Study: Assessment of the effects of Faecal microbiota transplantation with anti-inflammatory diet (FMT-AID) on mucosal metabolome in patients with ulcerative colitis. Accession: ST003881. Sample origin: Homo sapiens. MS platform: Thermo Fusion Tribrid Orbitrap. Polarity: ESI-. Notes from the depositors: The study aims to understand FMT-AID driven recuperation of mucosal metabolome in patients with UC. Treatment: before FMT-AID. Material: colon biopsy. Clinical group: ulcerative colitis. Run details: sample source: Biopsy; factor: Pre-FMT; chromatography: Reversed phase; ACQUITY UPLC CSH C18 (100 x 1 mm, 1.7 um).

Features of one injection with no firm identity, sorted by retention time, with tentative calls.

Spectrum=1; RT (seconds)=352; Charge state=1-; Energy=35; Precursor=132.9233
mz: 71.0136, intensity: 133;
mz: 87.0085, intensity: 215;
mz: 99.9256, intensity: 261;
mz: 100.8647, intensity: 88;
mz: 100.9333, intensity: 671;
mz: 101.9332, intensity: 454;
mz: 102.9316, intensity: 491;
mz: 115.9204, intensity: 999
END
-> Reads as inorganic or metal-containing ion.

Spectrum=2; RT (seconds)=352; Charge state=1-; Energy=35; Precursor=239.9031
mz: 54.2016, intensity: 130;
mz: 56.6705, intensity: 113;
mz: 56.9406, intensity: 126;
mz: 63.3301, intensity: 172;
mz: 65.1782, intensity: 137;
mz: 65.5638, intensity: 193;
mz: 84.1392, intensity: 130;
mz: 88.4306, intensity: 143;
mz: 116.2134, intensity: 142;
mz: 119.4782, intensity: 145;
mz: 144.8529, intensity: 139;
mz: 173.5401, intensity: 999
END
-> Reads as inorganic or metal-containing ion. This scan alone may not settle the call.

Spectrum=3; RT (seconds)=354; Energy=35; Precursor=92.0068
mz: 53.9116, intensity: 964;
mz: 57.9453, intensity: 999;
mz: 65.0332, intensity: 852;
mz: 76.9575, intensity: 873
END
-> Reads as inorganic or metal-containing ion.
